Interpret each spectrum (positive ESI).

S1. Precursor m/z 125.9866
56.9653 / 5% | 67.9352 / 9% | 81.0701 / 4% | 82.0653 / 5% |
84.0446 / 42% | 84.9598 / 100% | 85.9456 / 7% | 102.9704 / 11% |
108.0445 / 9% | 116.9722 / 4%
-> Reads as calcium adduct ion (CaC3H4NO2+). (p = 0.65). RT = 5.2 min

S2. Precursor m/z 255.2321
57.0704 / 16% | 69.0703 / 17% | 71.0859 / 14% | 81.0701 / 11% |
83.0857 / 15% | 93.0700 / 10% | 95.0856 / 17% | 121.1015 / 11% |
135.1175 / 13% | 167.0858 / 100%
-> The ion is C16H31O2+. (p = 1.00). RT = 5.2 min.
Peaks: 135.1175 = C10H15+ | 121.1015 = C9H13+ | 95.0856 = C7H11+ | 93.0700 = C7H9+ | 83.0857 = C6H11+ | 81.0701 = C6H9+ | 71.0859 = C5H11+ | 69.0703 = C5H9+ | 57.0704 = C4H9+

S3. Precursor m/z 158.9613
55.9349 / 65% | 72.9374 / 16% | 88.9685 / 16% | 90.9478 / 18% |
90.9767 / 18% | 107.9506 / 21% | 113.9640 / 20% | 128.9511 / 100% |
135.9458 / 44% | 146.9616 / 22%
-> Reads as inorganic or metal-containing ion. (p = 0.80). RT = 5.2 min

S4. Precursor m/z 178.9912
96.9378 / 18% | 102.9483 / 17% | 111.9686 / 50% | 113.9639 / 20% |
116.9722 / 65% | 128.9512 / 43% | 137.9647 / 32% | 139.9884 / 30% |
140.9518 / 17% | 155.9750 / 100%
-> Reads as inorganic or metal-containing ion. (p = 0.80). RT = 5.2 min

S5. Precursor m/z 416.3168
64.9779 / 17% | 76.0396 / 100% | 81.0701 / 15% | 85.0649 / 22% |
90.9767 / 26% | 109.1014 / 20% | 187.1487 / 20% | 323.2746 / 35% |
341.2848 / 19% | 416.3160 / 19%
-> [M+H-H2O]+ of C26H43NO4, probably Glycolithocholic acid, CC(CCC(=O)NCC(=O)O)C1CCC2C3CCC4CC(O)CCC4(C)C3CCC12C. Likely class: Steroids and steroid derivatives. (p = 0.78). RT = 5.3 min.
Peaks: 416.3160 = C26H42NO3+ precursor | 341.2848 = C24H37O+ (loss of C2H5NO2) | 323.2746 = C24H35+ (loss of C2H7NO3) | 187.1487 = C14H19+ | 109.1014 = C8H13+ | 85.0649 = C5H9O+ | 81.0701 = C6H9+ | 76.0396 = C2H6NO2+
Ranked candidates for C26H43NO4 [M+H-H2O]+: Glycolithocholic acid, CC(CCC(=O)NCC(=O)O)C1CCC2C3CCC4CC(O)CCC4(C)C3CCC12C: 78% | other: 22%

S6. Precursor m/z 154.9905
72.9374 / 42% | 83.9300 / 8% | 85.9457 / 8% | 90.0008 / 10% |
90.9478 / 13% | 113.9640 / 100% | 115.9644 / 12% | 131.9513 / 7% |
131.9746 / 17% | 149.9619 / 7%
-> Reads as inorganic or metal-containing ion. (p = 0.80). RT = 5.3 min

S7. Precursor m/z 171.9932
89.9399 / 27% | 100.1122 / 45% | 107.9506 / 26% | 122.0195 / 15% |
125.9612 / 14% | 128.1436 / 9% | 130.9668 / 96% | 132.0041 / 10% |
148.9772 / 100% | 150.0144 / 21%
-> Reads as inorganic or metal-containing ion. (p = 0.80). RT = 5.3 min

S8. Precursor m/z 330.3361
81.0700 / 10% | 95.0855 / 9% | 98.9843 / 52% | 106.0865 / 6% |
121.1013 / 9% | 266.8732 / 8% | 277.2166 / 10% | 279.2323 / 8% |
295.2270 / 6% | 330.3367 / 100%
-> The ion is C20H44NO2+. This scan alone may not settle the call. RT = 5.3 min

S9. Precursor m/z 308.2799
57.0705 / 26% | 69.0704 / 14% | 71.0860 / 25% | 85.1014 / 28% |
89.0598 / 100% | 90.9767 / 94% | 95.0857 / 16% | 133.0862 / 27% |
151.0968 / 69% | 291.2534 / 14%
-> [M+NH4]+ of C16H34O4; a weak lead is 2-[2-(2-decoxyethoxy)ethoxy]ethanol, CCCCCCCCCCOCCOCCOCCO or something close to it. Likely class: Organooxygen compounds. (p = 0.50). RT = 5.4 min.
Peaks: 291.2534 = C16H35O4+ (loss of NH3) | 151.0968 = C6H15O4+ | 95.0857 = C7H11+ | 85.1014 = C6H13+ | 71.0860 = C5H11+ | 69.0704 = C5H9+ | 57.0705 = C4H9+
Ranked candidates for C16H34O4 [M+NH4]+: 2-[2-(2-decoxyethoxy)ethoxy]ethanol, CCCCCCCCCCOCCOCCOCCO: 37% | 2-[2-[2-(7-methylnonoxy)ethoxy]ethoxy]ethanol, CCC(C)CCCCCCOCCOCCOCCO: 4% | other: 59%

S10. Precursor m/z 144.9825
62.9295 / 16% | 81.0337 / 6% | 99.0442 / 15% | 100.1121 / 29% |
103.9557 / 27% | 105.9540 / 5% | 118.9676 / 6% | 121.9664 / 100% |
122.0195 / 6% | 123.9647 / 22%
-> Reads as inorganic or metal-containing ion. This scan alone may not settle the call. (p = 0.78). RT = 5.4 min

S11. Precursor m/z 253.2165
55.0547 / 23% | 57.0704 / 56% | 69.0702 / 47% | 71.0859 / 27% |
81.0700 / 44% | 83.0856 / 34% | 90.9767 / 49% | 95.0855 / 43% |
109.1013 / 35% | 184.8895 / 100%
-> The ion is C16H29O2+. (p = 1.00). RT = 5.4 min.
Peaks: 109.1013 = C8H13+ | 95.0855 = C7H11+ | 83.0856 = C6H11+ | 81.0700 = C6H9+ | 71.0859 = C5H11+ | 69.0702 = C5H9+ | 57.0704 = C4H9+ | 55.0547 = C4H7+

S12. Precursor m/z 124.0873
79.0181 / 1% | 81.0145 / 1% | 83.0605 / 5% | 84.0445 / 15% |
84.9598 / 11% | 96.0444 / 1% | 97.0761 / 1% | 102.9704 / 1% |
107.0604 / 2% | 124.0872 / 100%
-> Tentative composition C6H10N3+. Possibly formed in the source. RT = 5.5 min

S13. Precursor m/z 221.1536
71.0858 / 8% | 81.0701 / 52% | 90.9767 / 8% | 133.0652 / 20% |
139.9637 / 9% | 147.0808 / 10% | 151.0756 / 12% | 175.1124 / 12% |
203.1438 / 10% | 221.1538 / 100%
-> [M+H]+ of C14H20O2; best candidate, uncertain: 1-(4-ethoxyphenyl)-4-methylpentan-1-one, CCOc1ccc(C(=O)CCC(C)C)cc1. Likely class: Organooxygen compounds. (p = 0.62). RT = 5.5 min.
Peaks: 221.1538 = C14H21O2+ precursor | 203.1438 = C14H19O+ (loss of H2O) | 175.1124 = C12H15O+ (loss of C2H6O) | 151.0756 = C9H11O2+ (loss of C5H10) | 147.0808 = C10H11O+ (loss of C4H10O) | 133.0652 = C9H9O+ (loss of C5H12O) | 81.0701 = C6H9+ | 71.0858 = C5H11+
Ranked candidates for C14H20O2 [M+H]+: 1-(4-ethoxyphenyl)-4-methylpentan-1-one, CCOc1ccc(C(=O)CCC(C)C)cc1: 62% | other: 38%

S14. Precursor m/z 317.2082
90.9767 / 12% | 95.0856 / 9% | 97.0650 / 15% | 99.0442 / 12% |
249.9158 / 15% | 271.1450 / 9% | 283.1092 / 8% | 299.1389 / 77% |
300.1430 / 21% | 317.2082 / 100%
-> Tentative composition C18H30NaO3+. This scan alone may not settle the call. RT = 5.5 min

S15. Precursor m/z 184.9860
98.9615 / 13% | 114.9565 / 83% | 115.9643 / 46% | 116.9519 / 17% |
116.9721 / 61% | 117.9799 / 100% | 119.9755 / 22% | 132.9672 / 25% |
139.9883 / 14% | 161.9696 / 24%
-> Reads as inorganic or metal-containing ion. (p = 0.80). RT = 5.5 min

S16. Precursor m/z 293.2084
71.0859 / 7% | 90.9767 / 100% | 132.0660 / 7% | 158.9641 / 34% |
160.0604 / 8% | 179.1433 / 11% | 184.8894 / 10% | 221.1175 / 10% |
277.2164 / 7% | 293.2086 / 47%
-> Tentative composition C16H30NaO3+. Another ion of the same compound would help confirm this. Much of the strong signal is not assigned to this ion. RT = 5.5 min

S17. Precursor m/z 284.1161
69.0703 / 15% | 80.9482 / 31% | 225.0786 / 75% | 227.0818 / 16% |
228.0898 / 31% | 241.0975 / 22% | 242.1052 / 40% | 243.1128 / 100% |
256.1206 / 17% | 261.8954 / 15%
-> Neutral losses: CO to 256.1206, C2H2O to 242.1052. By mass alone: 69.0703 C5H9+. RT = 5.5 min

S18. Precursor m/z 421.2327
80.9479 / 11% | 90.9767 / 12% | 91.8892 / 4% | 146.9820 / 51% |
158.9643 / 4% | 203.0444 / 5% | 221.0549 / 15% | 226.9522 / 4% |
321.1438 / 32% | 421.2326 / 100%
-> [M+Na]+ of C18H39O7P, probably Tri(butoxyethyl)phosphate, CCCCOCCOP(=O)(OCCOCCCC)OCCOCCCC. Likely class: Organic phosphoric acids and derivatives. This scan alone may not settle the call. (p = 0.82). RT = 5.5 min.
Peaks: 421.2326 = C18H39NaO7P+ precursor | 321.1438 = C12H27NaO6P+ | 221.0549 = C6H15NaO5P+ | 203.0444 = C6H13NaO4P+ | 146.9820 = C2H5NaO4P+
Ranked candidates for C18H39O7P [M+Na]+: Tri(butoxyethyl)phosphate, CCCCOCCOP(=O)(OCCOCCCC)OCCOCCCC: 82% | other: 18%

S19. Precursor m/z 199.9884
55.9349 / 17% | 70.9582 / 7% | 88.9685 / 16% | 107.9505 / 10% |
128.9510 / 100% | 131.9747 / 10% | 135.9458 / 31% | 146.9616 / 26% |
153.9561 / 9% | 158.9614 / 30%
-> Reads as inorganic or metal-containing ion. (p = 0.80). RT = 5.5 min

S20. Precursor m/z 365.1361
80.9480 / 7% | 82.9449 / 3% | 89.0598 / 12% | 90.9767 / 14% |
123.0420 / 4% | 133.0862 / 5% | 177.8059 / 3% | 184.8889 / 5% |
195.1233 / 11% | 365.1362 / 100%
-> The ion is C20H22NaO5+. This scan alone may not settle the call. RT = 5.6 min

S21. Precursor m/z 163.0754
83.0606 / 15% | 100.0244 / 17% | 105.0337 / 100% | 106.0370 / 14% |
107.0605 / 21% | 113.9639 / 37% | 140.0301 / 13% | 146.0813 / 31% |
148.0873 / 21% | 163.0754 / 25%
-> The ion is C10H11O2+. Possibly formed in the source. Much of the strong signal is not assigned to this ion. RT = 5.6 min

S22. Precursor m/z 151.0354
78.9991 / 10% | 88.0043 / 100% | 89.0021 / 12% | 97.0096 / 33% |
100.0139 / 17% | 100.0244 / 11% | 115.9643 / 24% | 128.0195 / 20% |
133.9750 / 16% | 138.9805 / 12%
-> Reads as magnesium adduct ion (MgC5H7N2O2+). This scan alone may not settle the call. (p = 0.77). RT = 5.6 min

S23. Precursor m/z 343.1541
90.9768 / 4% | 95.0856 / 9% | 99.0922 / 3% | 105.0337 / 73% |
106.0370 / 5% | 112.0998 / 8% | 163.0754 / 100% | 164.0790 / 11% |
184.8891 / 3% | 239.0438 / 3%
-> [M+H]+ of C20H22O5; best candidate, uncertain: Di(propylene glycol) dibenzoate, CC(COCC(C)OC(=O)c1ccccc1)OC(=O)c1ccccc1. (p = 0.60). RT = 5.6 min.
Peaks: 163.0754 = C10H11O2+ | 105.0337 = C7H5O+ | 95.0856 = C7H11+
Ranked candidates for C20H22O5 [M+H]+: Di(propylene glycol) dibenzoate, CC(COCC(C)OC(=O)c1ccccc1)OC(=O)c1ccccc1: 60% | 2-(2-benzoyloxypropoxy)propyl benzoate, CC(COC(=O)c1ccccc1)OCC(C)OC(=O)c1ccccc1: 11% | 3-(3-benzoyloxypropoxy)propyl benzoate, O=C(OCCCOCCCOC(=O)c1ccccc1)c1ccccc1: 10% | 2-(1-benzoyloxypropan-2-yloxy)propyl benzoate, CC(COC(=O)c1ccccc1)OC(C)COC(=O)c1ccccc1: 9% | other: 10%

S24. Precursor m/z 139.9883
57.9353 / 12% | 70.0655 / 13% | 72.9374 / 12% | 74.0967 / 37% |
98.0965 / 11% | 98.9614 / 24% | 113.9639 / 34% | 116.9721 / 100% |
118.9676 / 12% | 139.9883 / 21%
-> Reads as inorganic or metal-containing ion. (p = 0.80). RT = 5.6 min

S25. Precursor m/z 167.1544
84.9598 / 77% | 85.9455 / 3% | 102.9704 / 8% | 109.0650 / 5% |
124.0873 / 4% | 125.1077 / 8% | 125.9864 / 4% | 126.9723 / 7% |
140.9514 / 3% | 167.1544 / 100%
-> Tentative composition C10H19N2+. This spectrum alone may not be enough to confirm it. RT = 5.6 min

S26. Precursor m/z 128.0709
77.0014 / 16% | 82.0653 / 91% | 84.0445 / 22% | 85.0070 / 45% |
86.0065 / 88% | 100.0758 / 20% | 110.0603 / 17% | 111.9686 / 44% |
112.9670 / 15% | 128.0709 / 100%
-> Tentative composition C6H10NO2+. RT = 5.6 min

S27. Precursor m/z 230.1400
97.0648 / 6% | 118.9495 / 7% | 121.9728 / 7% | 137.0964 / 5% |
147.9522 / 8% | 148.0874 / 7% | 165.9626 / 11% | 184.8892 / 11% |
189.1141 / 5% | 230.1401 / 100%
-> Tentative composition C12H16N5+. This scan alone may not settle the call. RT = 5.6 min

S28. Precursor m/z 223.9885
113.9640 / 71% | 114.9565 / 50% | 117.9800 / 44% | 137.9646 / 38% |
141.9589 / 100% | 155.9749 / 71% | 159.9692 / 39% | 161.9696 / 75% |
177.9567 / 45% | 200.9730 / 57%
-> Reads as inorganic or metal-containing ion. (p = 0.80). RT = 5.6 min

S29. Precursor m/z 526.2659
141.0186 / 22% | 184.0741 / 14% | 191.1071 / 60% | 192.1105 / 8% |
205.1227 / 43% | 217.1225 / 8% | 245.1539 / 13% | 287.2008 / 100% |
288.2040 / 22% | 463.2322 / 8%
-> Ion C26H40NO10+, likely [M+NH4]+ of C26H36O10; structure open. Likely class: Prenol lipids. (p = 0.86). RT = 5.6 min.
Peaks: 463.2322 = C25H35O8+ (loss of CH5NO2) | 287.2008 = C19H27O2+ | 245.1539 = C16H21O2+ | 217.1225 = C14H17O2+ | 205.1227 = C13H17O2+ | 191.1071 = C12H15O2+ | 184.0741 = C9H12O4+• | 141.0186 = C6H5O4+

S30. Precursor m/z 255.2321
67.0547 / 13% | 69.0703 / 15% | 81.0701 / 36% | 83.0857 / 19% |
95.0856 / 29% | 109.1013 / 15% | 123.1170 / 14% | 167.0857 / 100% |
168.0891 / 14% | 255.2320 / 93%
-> The ion is C16H31O2+. (p = 1.00). RT = 5.6 min.
Peaks: 255.2320 = C16H31O2+ precursor | 123.1170 = C9H15+ | 109.1013 = C8H13+ | 95.0856 = C7H11+ | 83.0857 = C6H11+ | 81.0701 = C6H9+ | 69.0703 = C5H9+ | 67.0547 = C5H7+

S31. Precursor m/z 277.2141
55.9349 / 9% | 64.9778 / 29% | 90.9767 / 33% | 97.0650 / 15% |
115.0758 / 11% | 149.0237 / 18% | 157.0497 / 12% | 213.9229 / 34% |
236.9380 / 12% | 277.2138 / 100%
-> The ion is C16H30NaO2+. Another ion of the same compound would help confirm this. Much of the strong signal is not assigned to this ion. RT = 5.7 min

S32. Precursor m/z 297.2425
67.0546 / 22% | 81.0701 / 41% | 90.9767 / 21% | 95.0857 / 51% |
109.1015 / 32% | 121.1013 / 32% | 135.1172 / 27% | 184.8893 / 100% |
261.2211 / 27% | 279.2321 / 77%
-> The ion is C18H33O3+. (p = 1.00). RT = 5.7 min.
Peaks: 279.2321 = C18H31O2+ (loss of H2O) | 261.2211 = C18H29O+ (loss of 2 H2O) | 135.1172 = C10H15+ | 121.1013 = C9H13+ | 109.1015 = C8H13+ | 95.0857 = C7H11+ | 81.0701 = C6H9+ | 67.0546 = C5H7+

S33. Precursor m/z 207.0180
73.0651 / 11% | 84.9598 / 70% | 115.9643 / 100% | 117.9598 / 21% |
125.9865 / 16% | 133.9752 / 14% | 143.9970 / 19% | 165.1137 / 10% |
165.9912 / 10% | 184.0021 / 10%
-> Reads as inorganic or metal-containing ion. (p = 0.80). RT = 5.7 min

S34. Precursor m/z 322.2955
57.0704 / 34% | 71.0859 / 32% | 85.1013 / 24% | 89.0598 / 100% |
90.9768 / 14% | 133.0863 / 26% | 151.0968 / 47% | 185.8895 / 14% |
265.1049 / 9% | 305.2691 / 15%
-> [M+NH4]+ of C17H36O4; probably 2-[2-(2-undecoxyethoxy)ethoxy]ethanol, CCCCCCCCCCCOCCOCCOCCO or a near isomer. (p = 0.70). RT = 5.7 min.
Peaks: 305.2691 = C17H37O4+ (loss of NH3) | 151.0968 = C6H15O4+ | 85.1013 = C6H13+ | 71.0859 = C5H11+ | 57.0704 = C4H9+
Ranked candidates for C17H36O4 [M+NH4]+: 2-[2-(2-undecoxyethoxy)ethoxy]ethanol, CCCCCCCCCCCOCCOCCOCCO: 70% | other: 30%

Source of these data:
Source: Homo sapiens
MS platform: Q Exactive
Study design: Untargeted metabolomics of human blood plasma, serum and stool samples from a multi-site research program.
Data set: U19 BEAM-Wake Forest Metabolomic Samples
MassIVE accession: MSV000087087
